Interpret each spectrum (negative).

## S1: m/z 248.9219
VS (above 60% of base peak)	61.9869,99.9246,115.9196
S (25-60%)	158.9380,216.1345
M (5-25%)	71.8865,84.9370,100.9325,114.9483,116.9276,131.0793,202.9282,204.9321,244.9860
Likely inorganic or metal-containing ion. Eluted at 818 s. Collision energy 30.

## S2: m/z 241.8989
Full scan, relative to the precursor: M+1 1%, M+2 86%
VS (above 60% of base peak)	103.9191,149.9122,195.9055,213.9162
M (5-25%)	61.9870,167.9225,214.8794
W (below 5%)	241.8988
Likely inorganic or metal-containing ion. Eluted at 818 s. Collision energy 30.

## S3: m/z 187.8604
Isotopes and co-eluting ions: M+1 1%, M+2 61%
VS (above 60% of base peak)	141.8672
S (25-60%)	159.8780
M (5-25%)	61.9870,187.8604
Likely inorganic or metal-containing ion. Eluted at 816 s. Collision energy 30.

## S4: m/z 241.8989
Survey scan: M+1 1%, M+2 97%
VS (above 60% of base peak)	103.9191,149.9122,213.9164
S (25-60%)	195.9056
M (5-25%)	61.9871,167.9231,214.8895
Likely inorganic or metal-containing ion. Eluted at 822 s. Collision energy 30.

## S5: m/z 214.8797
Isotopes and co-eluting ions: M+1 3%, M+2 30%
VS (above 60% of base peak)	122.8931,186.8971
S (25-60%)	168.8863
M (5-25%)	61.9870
Likely inorganic or metal-containing ion. Eluted at 822 s. Collision energy 30.

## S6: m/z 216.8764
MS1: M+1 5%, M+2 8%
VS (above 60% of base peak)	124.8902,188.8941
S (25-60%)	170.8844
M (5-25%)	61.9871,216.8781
Likely inorganic or metal-containing ion. Eluted at 817 s. Collision energy 30.

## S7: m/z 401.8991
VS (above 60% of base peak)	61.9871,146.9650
Likely salt cluster ion: N5O15Na4-. Eluted at 818 s. Collision energy 30.

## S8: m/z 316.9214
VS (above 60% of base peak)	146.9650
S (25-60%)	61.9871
Likely inorganic or metal-containing ion. Eluted at 822 s. Collision energy 30.

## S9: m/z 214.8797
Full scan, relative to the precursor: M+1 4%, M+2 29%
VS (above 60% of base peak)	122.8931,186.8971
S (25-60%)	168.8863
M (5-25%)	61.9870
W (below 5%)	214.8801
Likely inorganic or metal-containing ion. Eluted at 818 s. Collision energy 30.

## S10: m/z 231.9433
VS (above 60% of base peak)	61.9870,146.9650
Likely inorganic or metal-containing ion. Eluted at 819 s. Collision energy 30.

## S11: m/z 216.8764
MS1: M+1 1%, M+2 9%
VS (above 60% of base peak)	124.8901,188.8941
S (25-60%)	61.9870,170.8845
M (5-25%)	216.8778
Likely inorganic or metal-containing ion. Eluted at 820 s. Collision energy 30.

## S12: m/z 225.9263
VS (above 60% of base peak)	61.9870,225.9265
Likely inorganic or metal-containing ion. Eluted at 823 s. Collision energy 30.

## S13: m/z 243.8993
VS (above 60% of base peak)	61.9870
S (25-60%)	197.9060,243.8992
Likely inorganic or metal-containing ion. This scan alone may not settle the call. Eluted at 819 s. Collision energy 30.

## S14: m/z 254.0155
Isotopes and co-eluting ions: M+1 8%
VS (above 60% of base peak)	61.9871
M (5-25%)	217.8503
Likely inorganic or metal-containing ion. Eluted at 823 s. Collision energy 30.

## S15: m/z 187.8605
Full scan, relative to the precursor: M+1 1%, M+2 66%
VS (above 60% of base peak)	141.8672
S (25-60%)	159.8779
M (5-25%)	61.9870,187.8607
Likely inorganic or metal-containing ion. Eluted at 820 s. Collision energy 30.

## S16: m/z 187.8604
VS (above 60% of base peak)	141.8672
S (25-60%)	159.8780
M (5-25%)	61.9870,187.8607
Likely inorganic or metal-containing ion. Eluted at 823 s. Collision energy 30.

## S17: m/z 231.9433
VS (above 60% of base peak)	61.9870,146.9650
Likely salt cluster ion: N3O9Na2-. Eluted at 816 s. Collision energy 30.

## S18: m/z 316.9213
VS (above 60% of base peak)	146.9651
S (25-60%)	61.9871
Likely inorganic or metal-containing ion. Eluted at 819 s. Collision energy 30.

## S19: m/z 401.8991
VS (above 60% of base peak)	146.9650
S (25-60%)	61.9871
Likely salt cluster ion: N5O15Na4-. Eluted at 821 s. Collision energy 30.

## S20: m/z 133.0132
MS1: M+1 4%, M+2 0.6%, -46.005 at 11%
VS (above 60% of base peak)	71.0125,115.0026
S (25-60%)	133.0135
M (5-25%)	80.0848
The ion is C4H5O5-. This scan alone may not settle the call. Eluted at 823 s. Collision energy 30.
Peak assignments: 71.0125: C3H3O2- (loss of CH2O3) | 115.0026: C4H3O4- (loss of H2O) | 133.0135: C4H5O5- (precursor)

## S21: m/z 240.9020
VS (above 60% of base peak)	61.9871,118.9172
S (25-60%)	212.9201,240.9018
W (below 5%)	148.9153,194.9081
Likely inorganic or metal-containing ion. Eluted at 816 s. Collision energy 30.

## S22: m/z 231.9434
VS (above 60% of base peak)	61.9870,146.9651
Likely inorganic or metal-containing ion. Eluted at 823 s. Collision energy 30.

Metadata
Species: Arabidopsis thaliana
Instrument: Thermo Q Exactive HF hybrid Orbitrap
Sample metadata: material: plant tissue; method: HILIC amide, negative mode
Title: Arabidopsis Nit1 knockout metabolomics
Repository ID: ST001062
